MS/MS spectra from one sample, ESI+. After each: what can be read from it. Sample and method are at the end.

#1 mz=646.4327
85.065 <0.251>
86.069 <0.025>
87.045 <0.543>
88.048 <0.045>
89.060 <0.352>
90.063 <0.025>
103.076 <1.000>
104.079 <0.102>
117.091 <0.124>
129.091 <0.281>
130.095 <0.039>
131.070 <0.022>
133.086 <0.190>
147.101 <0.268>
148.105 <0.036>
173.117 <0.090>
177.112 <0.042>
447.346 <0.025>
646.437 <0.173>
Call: By mass alone: 133.086 C6H13O3+, 129.091 C7H13O2+, 117.091 C6H13O2+, 103.076 C5H11O2+, 89.060 C4H9O2+, 87.045 C4H7O2+, 85.065 C5H9O+. Possible markers: 133.086 (polyethylene glycol unit), 89.060 (polyethylene glycol unit). Tentative formulas, best first: C37H60NO8+ (78% of fragment height). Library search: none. Observed at 221 s.

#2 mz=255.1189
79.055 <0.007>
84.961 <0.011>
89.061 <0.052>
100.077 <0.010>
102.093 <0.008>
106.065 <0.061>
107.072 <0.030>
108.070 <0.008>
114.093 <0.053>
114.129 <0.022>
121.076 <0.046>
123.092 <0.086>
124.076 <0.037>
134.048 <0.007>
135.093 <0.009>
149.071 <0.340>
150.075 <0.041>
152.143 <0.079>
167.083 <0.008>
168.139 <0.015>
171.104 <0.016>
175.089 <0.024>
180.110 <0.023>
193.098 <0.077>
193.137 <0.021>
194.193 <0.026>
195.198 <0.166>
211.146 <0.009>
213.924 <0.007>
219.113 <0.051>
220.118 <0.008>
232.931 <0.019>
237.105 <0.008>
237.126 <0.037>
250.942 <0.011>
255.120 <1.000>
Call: Formula: undetermined. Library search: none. Observed at 137 s.

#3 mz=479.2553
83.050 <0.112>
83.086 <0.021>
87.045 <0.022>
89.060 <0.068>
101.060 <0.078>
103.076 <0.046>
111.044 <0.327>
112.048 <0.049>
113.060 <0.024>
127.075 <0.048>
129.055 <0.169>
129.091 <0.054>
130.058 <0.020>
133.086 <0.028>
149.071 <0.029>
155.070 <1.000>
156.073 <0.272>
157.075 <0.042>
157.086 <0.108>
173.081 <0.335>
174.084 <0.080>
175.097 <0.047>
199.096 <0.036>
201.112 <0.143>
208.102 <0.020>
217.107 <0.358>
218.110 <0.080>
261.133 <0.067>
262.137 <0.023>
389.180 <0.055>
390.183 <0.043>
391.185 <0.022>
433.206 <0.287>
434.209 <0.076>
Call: By mass alone: 129.091 C7H13O2+, 129.055 C6H9O3+, 111.044 C6H7O2+, 101.060 C5H9O2+, 89.060 C4H9O2+, 83.050 C5H7O+. Formula: undetermined. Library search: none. Observed at 272 s.

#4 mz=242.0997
76.041 <0.026>
83.062 <0.031>
84.046 <0.086>
84.082 <0.064>
86.097 <0.098> = C5H12N+
98.986 <0.040>
100.076 <0.090> = C5H10NO+
112.038 <0.104> = C3H7NNaO2+
112.052 <0.299>
112.076 <0.300> = C6H10NO+
113.061 <0.030>
113.108 <0.069>
114.092 <0.842> = C6H12NO+
114.117 <0.029>
115.095 <0.059>
116.072 <0.021>
127.012 <0.077>
127.052 <0.035>
129.102 <0.108>
132.102 <0.064> = C6H14NO2+
135.093 <0.025>
149.071 <0.094>
150.076 <0.030>
153.054 <0.061> = C8H9O3+
156.102 <0.107> = C8H14NO2+
157.088 <0.027>
158.117 <0.255> = C8H16NO2+
172.955 <0.046>
193.100 <0.106>
194.103 <0.026>
196.935 <0.037>
197.129 <0.069>
219.952 <0.027>
224.093 <0.106>
242.100 <1.000> = precursor
Call: [M+Na]+ of C9H17NO5, probably pantothenic acid, CC(C)(CO)C(O)C(=O)NCCC(=O)O. Another ion of the same compound would help confirm this. Observed at 38 s.

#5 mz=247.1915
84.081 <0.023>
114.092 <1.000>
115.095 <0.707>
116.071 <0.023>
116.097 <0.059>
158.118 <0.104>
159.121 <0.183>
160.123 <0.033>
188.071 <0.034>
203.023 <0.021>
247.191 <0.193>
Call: Formula: undetermined. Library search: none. Observed at 79 s.

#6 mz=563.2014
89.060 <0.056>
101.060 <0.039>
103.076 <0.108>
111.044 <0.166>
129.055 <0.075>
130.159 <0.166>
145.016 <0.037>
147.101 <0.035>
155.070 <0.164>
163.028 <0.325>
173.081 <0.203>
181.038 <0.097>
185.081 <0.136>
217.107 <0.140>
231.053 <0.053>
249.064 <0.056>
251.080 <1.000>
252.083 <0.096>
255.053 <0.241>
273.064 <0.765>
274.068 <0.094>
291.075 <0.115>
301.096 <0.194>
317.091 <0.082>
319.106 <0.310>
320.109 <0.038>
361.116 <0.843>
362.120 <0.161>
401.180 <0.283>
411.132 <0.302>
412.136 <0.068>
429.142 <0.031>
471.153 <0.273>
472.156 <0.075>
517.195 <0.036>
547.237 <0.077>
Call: By mass alone: 130.159 C8H20N+, 129.055 C6H9O3+, 111.044 C6H7O2+, 103.076 C5H11O2+, 89.060 C4H9O2+. Formula: undetermined. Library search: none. Observed at 260 s.

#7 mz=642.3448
127.088 <0.124>
144.066 <0.026>
146.165 <0.027>
155.082 <0.296>
171.115 <0.028>
173.131 <0.222>
187.108 <0.942> = C8H15N2O3+
188.113 <0.041>
201.126 <0.136> = C12H15N3+•
244.129 <0.342> = C10H18N3O4+
341.182 <1.000>
342.184 <0.186>
356.219 <0.031>
442.237 <0.105>
443.237 <0.028>
Call: C28H48N7O10+; most likely C28H47N7O10 as [M+H]+. No structure assigned. Class: Polypeptides. Observed at 90 s.
Chance of each structure for C28H47N7O10 [M+H]+: CC(NC(=O)C1CCCN1C(=O)CNC(=O)C1CCCN1C(=O)C(NC(=O)C(NC(=O)C(N)C(C)O)C(C)C)C(C)O)C(=O)O (in silico): 0.14 | none of these: 0.86

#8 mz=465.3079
79.055 <0.041> = C6H7+
81.070 <0.036>
82.066 <0.023>
83.050 <0.066> = C5H7O+
83.086 <0.098> = C6H11+
84.045 <0.305> = C4H6NO+
93.070 <0.053> = C7H9+
95.086 <0.043> = C7H11+
97.102 <0.084> = C7H13+
101.060 <0.043> = C5H9O2+
107.086 <0.029>
109.102 <0.021>
111.044 <0.144> = C6H7O2+
111.117 <0.032>
121.101 <0.054> = C9H13+
127.075 <0.022>
129.055 <0.069> = C6H9O3+
135.117 <0.039>
142.026 <0.024>
155.070 <0.357>
156.074 <0.032>
173.081 <0.134>
208.102 <0.057>
217.107 <0.124>
219.076 <0.064>
240.104 <0.026>
247.242 <0.021>
261.133 <0.034>
264.268 <0.576> = C18H34N+
265.272 <0.124>
306.279 <1.000> = C20H36NO+
307.282 <0.282>
324.289 <0.555> = C20H38NO2+
325.293 <0.149>
404.255 <0.034>
433.207 <0.029>
Call: Likely the lipid PE-Cer 20:1;O2 (C22H45N2O6P, [M+H]+). Observed at 327 s.

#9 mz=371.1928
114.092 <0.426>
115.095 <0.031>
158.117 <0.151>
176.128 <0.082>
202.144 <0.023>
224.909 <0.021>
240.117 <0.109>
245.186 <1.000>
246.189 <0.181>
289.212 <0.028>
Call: By mass alone: 114.092 C6H12NO+. Tentative formulas, best first: C16H27N4O6+ (60% of fragment height). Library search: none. Observed at 24 s.

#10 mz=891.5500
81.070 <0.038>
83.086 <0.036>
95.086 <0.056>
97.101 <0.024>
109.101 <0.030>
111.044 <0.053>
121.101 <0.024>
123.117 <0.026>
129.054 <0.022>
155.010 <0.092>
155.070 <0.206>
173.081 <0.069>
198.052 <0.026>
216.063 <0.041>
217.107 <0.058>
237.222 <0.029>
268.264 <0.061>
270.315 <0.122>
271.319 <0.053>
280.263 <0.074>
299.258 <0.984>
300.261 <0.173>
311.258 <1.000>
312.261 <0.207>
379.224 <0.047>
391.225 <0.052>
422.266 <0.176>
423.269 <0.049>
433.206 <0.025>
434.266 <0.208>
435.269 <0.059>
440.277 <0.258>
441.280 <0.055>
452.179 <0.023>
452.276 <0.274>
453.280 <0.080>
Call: By mass alone: 111.044 C6H7O2+, 95.086 C7H11+. Formula: undetermined. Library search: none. Observed at 336 s.

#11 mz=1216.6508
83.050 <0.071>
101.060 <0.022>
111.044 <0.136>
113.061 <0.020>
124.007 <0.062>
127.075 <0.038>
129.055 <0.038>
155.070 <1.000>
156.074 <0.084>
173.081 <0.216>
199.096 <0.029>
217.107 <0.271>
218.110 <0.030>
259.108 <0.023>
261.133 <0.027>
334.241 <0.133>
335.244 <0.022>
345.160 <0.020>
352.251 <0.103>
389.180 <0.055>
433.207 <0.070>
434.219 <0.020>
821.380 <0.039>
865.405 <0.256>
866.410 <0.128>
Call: By mass alone: 111.044 C6H7O2+, 83.050 C5H7O+. Formula: undetermined. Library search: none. Observed at 332 s.

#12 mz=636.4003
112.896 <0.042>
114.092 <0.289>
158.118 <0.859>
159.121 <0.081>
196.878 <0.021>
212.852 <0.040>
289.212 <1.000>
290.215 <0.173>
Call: By mass alone: 158.118 C8H16NO2+, 114.092 C6H12NO+. Formula: undetermined. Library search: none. Observed at 21 s.

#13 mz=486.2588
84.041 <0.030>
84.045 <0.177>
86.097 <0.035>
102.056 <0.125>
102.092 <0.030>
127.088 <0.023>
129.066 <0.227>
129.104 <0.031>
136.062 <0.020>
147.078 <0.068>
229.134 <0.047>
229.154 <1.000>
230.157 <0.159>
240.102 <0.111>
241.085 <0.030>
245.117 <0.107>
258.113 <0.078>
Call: By mass alone: 129.066 C5H9N2O2+, 84.045 C4H6NO+. Possible markers: 84.045 (glutamate or glutamine fragment). Formula: undetermined. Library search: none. Observed at 89 s.

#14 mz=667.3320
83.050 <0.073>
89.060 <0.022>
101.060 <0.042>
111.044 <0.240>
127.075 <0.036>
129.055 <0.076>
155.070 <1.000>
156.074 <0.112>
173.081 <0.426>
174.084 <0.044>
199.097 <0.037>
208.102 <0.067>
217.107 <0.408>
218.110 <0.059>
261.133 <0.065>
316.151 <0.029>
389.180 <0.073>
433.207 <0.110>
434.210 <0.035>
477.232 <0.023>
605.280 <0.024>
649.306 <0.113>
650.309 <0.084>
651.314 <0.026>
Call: By mass alone: 129.055 C6H9O3+, 111.044 C6H7O2+, 83.050 C5H7O+. Formula: undetermined. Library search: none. Observed at 331 s.

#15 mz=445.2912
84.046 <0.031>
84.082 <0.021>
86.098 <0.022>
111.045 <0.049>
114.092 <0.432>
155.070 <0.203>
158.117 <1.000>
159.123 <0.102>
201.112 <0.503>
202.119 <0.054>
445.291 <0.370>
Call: By mass alone: 114.092 C6H12NO+. Tentative formulas, best first: C22H41N2O7+ (63% of fragment height). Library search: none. Observed at 99 s.

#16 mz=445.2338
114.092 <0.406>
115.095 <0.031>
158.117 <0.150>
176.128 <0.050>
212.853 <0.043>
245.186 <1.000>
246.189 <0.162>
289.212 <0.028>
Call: By mass alone: 114.092 C6H12NO+. Tentative formulas, best first: C24H33N2O6+ (60% of fragment height). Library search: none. Observed at 24 s.

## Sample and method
Species: Homo sapiens
MS platform: Q Exactive
Study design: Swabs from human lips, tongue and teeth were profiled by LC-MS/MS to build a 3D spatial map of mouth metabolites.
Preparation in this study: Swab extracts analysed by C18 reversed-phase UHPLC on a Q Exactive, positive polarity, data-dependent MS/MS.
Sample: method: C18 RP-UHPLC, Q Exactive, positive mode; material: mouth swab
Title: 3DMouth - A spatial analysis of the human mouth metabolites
Tags: Human, Swab, Mouth, Teeth
